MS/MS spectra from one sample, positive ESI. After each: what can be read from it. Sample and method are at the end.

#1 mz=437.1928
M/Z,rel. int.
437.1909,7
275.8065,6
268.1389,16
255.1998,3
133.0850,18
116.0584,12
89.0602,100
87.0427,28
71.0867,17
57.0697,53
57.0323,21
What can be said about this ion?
Tentative composition C24H30NaO6+. A better scan would help confirm this. Confidence 0.82. RT 13.3 min.
Fragment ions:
  57.0697: C4H9+
  437.1909: precursor

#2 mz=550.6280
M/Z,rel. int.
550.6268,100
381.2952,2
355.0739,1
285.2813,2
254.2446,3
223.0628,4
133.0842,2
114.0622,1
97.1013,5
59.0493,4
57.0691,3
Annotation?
Tentative composition C38H80N+. RT 13.3 min.

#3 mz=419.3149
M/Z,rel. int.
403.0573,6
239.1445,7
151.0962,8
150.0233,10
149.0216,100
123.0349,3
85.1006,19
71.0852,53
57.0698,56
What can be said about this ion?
Fragments with one fitting formula: 85.1006 C6H13+, 71.0852 C5H11+, 57.0698 C4H9+. No confident formula. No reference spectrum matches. RT 13.3 min.

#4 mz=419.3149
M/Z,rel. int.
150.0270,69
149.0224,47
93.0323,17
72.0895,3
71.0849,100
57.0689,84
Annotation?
The ion is C26H43O4+. Likely class: Benzene and substituted derivatives. A better scan would help confirm this. Confidence 0.98. RT 13.3 min.
Structure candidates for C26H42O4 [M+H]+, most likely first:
  Diisononyl phthalate, CC(C)CCCCCCOC(=O)c1ccccc1C(=O)OCCCCCCC(C)C: 23%
  Octyl decyl phthalate, CCCCCCCCCCOC(=O)c1ccccc1C(=O)OCCCCCCCC: 7%
  Dinonyl phthalate, CCCCCCCCCOC(=O)c1ccccc1C(=O)OCCCCCCCCC: 7%
  other: 63%
Fragment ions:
  57.0689: C4H9+
  71.0849: C5H11+
  149.0224: C8H5O3+

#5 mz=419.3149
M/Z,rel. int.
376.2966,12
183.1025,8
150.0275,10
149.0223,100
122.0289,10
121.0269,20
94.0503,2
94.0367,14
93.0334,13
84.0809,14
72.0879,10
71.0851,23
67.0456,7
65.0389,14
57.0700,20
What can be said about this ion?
Fragments with one fitting formula: 84.0809 C5H10N+, 71.0851 C5H11+, 65.0389 C5H5+, 57.0700 C4H9+. No confident formula. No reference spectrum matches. RT 13.3 min.

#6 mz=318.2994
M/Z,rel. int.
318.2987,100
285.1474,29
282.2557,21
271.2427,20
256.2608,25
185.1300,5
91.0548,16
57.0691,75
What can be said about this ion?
Tentative composition C18H40NO3+. Confidence 0.58. RT 13.3 min.
Structure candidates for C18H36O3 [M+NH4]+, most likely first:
  2-hydroxyoctadecanoate, CCCCCCCCCCCCCCCCC(O)C(=O)O: 13%
  other: 87%
Fragment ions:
  57.0691: C4H9+
  91.0548: C7H7+
  318.2987: precursor

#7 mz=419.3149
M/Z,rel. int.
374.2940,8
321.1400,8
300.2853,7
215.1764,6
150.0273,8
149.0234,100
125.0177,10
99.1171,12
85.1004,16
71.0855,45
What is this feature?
Fragments with one fitting formula: 99.1171 C7H15+, 85.1004 C6H13+, 71.0855 C5H11+. No confident formula. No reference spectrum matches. RT 13.3 min.

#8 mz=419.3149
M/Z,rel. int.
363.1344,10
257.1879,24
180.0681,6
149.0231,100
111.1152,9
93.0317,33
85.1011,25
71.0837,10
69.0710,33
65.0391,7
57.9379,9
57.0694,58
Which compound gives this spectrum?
C26H43O4+; most likely C26H42O4 as [M+H]+. No structure assigned. Likely class: Benzene and substituted derivatives. A better scan would help confirm this. Confidence 0.90. RT 13.3 min.
Structure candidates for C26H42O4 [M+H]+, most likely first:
  Diisononyl phthalate, CC(C)CCCCCCOC(=O)c1ccccc1C(=O)OCCCCCCC(C)C: 20%
  Bis(3,5,5-trimethylhexyl) phthalate, CC(CCOC(=O)c1ccccc1C(=O)OCCC(C)CC(C)(C)C)CC(C)(C)C: 5%
  Octyl decyl phthalate, CCCCCCCCCCOC(=O)c1ccccc1C(=O)OCCCCCCCC: 3%
  other: 72%
Fragment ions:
  57.0694: C4H9+
  65.0391: C5H5+
  85.1011: C6H13+
  149.0231: C8H5O3+

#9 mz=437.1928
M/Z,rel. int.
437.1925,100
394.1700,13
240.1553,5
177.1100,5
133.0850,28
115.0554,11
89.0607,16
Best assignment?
Tentative composition C24H30NaO6+. A better scan would help confirm this. RT 13.3 min.

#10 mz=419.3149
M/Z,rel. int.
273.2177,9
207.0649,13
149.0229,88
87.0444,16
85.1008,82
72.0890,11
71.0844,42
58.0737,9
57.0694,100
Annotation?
Tentative formulas, best first: C26H43O4+, score 0.80. If right, neutral C26H42O4, [M+H]+. Under C26H43O4+: peaks explained: 207.0649 C11H11O4+, 149.0229 C8H5O3+, 87.0444 C4H7O2+, 85.1008 C6H13+, 57.0694 C4H9+. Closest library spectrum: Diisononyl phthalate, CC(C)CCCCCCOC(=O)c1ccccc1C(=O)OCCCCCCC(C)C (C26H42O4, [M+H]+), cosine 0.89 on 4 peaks; too weak to name it. RT 13.3 min.

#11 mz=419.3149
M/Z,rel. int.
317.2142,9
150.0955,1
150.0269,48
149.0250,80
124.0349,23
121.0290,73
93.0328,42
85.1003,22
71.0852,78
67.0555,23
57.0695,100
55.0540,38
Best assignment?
[M+H]+ of C26H42O4; a weak lead is Diisononyl phthalate, CC(C)CCCCCCOC(=O)c1ccccc1C(=O)OCCCCCCC(C)C or something close to it. Likely class: Benzene and substituted derivatives. Confidence 0.58. RT 13.3 min.
Structure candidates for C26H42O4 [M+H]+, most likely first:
  Diisononyl phthalate, CC(C)CCCCCCOC(=O)c1ccccc1C(=O)OCCCCCCC(C)C: 58%
  CC(C)CCCCCCCOC(=O)c1ccccc1C(=O)OCCCCCC(C)C: 6%
  Dinonyl phthalate, CCCCCCCCCOC(=O)c1ccccc1C(=O)OCCCCCCCCC: 5%
  Bis(3,5,5-trimethylhexyl) phthalate, CC(CCOC(=O)c1ccccc1C(=O)OCCC(C)CC(C)(C)C)CC(C)(C)C: 5%
  CC(C)CCCCCCCCOC(=O)c1ccccc1C(=O)OCCCCC(C)C: 4%
  other: 22%
Fragment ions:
  55.0540: C4H7+
  57.0695: C4H9+
  71.0852: C5H11+
  85.1003: C6H13+
  93.0328: C6H5O+
  121.0290: C7H5O2+

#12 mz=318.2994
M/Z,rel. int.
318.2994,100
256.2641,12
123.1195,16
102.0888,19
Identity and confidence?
Tentative composition C18H40NO3+. RT 13.3 min.

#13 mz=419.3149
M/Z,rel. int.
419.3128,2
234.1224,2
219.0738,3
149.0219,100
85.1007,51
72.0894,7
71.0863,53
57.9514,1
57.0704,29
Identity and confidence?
Fragments with one fitting formula: 85.1007 C6H13+, 71.0863 C5H11+, 57.0704 C4H9+. No confident formula. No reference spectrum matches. RT 13.3 min.

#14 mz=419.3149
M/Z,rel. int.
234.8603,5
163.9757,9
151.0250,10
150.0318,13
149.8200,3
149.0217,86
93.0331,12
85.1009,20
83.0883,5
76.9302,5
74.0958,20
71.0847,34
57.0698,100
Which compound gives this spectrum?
C26H43O4+; most likely C26H42O4 as [M+H]+. No structure assigned. Likely class: Benzene and substituted derivatives. A better scan would help confirm this. Confidence 0.81. RT 13.3 min.
Structure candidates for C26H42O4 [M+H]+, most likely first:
  Octyl decyl phthalate, CCCCCCCCCCOC(=O)c1ccccc1C(=O)OCCCCCCCC: 8%
  Dinonyl phthalate, CCCCCCCCCOC(=O)c1ccccc1C(=O)OCCCCCCCCC: 5%
  Diisononyl phthalate, CC(C)CCCCCCOC(=O)c1ccccc1C(=O)OCCCCCCC(C)C: 5%
  other: 82%
Fragment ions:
  57.0698: C4H9+
  71.0847: C5H11+
  85.1009: C6H13+
  93.0331: C6H5O+
  150.0318: C8H6O3+•

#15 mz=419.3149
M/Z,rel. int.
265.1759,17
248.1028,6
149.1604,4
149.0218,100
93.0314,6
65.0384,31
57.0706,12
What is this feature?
The ion is C26H43O4+. Some main peaks are unassigned, so the spectrum may be mixed. RT 13.4 min.

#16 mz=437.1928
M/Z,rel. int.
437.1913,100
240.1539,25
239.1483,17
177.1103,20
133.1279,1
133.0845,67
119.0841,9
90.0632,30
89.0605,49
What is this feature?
Tentative composition C24H30NaO6+. A better scan would help confirm this. RT 13.4 min.

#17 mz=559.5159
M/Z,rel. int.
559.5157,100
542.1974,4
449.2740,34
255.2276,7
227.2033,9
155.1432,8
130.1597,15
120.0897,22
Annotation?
Tentative composition C34H68N2NaO2+. Another ion of the same compound would help confirm this. RT 13.4 min.

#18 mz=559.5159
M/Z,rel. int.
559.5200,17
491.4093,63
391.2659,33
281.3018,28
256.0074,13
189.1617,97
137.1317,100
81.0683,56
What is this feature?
[M+Na]+ of C34H68N2O2; a weak lead is N-[2-(hexadecanoylamino)ethyl]hexadecanamide, CCCCCCCCCCCCCCCC(=O)NCCNC(=O)CCCCCCCCCCCCCCC or something close to it. Another ion of the same compound would help confirm this. Confidence 0.58. RT 13.4 min.
Fragment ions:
  137.1317: C10H17+
  559.5200: precursor

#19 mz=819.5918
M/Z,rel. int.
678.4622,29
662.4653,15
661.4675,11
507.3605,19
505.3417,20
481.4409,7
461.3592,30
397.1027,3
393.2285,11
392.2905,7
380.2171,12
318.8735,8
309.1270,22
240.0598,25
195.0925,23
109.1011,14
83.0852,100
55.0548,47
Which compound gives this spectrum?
Fragments with one fitting formula: 109.1011 C8H13+, 83.0852 C6H11+, 55.0548 C4H7+. No confident formula. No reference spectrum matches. RT 13.4 min.

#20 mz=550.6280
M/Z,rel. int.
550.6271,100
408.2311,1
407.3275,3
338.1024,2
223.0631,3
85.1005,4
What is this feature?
Tentative composition C38H80N+. RT 13.4 min.

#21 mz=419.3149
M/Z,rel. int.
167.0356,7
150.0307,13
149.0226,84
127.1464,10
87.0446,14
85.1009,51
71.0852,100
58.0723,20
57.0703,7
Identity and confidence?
Tentative formulas, best first: C26H43O4+, score 0.81. If right, neutral C26H42O4, [M+H]+. Under C26H43O4+: fragment formulas: 149.0226 C8H5O3+, 87.0446 C4H7O2+, 85.1009 C6H13+, 71.0852 C5H11+, 57.0703 C4H9+. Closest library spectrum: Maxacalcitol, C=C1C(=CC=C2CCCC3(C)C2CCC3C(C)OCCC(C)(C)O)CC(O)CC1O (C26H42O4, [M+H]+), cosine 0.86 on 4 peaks; too weak to name it. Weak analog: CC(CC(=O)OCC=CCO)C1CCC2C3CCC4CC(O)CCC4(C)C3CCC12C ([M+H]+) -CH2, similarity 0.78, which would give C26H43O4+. RT 13.4 min.

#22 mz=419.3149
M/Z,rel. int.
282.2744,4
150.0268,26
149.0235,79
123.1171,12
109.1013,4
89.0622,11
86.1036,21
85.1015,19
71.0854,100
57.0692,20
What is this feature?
Tentative formulas, best first: C26H43O4+, score 0.77. If right, neutral C26H42O4, [M+H]+. Under C26H43O4+: fragment formulas: 149.0235 C8H5O3+, 123.1171 C9H15+, 85.1015 C6H13+, 71.0854 C5H11+, 57.0692 C4H9+. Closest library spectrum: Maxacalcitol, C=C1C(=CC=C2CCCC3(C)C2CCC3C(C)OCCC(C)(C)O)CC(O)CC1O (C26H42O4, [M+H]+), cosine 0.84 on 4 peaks; too weak to name it. RT 13.4 min.

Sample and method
Instrument: 6545 Q-TOF LC/MS
Sample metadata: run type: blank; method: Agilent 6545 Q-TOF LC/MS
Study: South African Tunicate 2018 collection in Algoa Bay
